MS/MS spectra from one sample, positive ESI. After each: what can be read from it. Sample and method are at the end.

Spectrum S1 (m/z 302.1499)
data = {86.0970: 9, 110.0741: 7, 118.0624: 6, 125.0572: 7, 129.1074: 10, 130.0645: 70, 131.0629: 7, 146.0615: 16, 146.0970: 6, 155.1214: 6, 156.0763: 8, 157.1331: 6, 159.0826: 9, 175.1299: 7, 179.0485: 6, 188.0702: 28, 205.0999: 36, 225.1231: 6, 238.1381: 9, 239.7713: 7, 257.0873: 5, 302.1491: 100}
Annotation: Ion C16H20N3O3+, likely [M+H]+ of C16H19N3O3; structure open. A better scan would help confirm this. RT 121 s.
Possible structures for C16H19N3O3 [M+H]+ (probability): 0.14 prolyltryptophan, O=C(O)C(Cc1c[nH]c2ccccc12)NC(=O)C1CCCN1; 0.86 something else
Peak assignments: 86.0970 C5H12N+; 130.0645 C9H8N+; 146.0970 C10H12N+; 156.0763 C6H10N3O2+; 179.0485 C13H7O+; 188.0702 C11H10NO2+; 225.1231 C11H17N2O3+; 302.1491 C16H20N3O3+ precursor

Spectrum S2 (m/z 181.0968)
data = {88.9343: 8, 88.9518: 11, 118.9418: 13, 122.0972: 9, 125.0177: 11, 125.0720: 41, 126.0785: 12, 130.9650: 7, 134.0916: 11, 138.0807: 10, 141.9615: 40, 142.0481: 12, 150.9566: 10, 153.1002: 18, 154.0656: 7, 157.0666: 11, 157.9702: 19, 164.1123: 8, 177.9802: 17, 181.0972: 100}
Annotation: Composition C9H13N2O2+; not identified further. A better scan would help confirm this. RT 121 s.

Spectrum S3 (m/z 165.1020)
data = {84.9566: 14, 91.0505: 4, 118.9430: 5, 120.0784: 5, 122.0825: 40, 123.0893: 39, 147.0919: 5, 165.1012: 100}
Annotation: Composition C9H13N2O+; not identified further. A better scan would help confirm this. RT 122 s.

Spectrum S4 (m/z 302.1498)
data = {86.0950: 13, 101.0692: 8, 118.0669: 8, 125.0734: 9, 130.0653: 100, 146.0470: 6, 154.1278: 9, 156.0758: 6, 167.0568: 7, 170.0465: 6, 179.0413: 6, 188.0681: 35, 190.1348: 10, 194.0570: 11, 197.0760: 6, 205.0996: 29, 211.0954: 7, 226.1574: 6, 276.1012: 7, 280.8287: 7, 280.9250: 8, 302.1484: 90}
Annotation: Tentative composition C16H20N3O3+. Likely class: Carboxylic acids and derivatives. RT 122 s.
Possible structures for C16H19N3O3 [M+H]+ (probability): 0.20 prolyltryptophan, O=C(O)C(Cc1c[nH]c2ccccc12)NC(=O)C1CCCN1; 0.03 C=CCNCC(=O)NC(Cc1c[nH]c2ccccc12)C(=O)O (in silico); 0.77 something else
Peak assignments: 86.0950 C5H12N+; 101.0692 C4H9N2O+; 130.0653 C9H8N+; 156.0758 C6H10N3O2+; 194.0570 C8H8N3O3+; 302.1484 C16H20N3O3+ precursor

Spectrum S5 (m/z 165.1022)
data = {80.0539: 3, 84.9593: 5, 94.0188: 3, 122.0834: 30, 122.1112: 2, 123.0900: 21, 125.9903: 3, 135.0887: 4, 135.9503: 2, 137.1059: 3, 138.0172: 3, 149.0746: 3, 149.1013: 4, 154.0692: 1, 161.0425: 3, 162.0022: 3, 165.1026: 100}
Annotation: Ion C9H13N2O+, likely [M+H]+ of C9H12N2O; structure open. A better scan would help confirm this. RT 122 s.
Peak assignments: 123.0900 C7H11N2+; 137.1059 C8H13N2+; 165.1026 C9H13N2O+ precursor

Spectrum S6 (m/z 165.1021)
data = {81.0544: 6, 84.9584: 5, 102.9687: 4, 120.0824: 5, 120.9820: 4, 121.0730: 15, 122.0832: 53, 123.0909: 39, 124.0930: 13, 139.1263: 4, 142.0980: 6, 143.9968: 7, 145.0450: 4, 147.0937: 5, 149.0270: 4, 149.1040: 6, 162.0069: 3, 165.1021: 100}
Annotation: Ion C9H13N2O+, likely [M+H]+ of C9H12N2O; structure open. Likely class: Diazines. A better scan would help confirm this. RT 123 s.
Peak assignments: 123.0909 C7H11N2+; 165.1021 C9H13N2O+ precursor

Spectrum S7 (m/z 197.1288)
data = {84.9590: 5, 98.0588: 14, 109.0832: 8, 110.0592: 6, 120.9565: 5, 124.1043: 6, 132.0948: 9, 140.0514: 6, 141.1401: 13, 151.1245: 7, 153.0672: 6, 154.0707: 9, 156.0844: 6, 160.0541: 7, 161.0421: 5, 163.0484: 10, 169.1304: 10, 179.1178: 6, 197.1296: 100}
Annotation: Tentative composition C10H17N2O2+. RT 123 s.

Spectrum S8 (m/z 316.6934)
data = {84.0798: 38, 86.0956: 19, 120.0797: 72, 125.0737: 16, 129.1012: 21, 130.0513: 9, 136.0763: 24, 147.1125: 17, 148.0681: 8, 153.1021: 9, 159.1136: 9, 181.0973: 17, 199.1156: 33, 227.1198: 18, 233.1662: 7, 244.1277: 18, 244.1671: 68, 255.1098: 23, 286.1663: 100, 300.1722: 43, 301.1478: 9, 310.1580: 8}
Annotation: Fragments with one fitting formula: 86.0956 C5H12N+, 84.0798 C5H10N+. No formula scored well. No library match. RT 125 s.

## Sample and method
Source: Escherichia coli
Instrument: maXis 4G
Sample: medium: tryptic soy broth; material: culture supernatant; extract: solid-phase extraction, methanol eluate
Title: AMG Bloom Attack
Keywords: bacteria, cultures, bloom
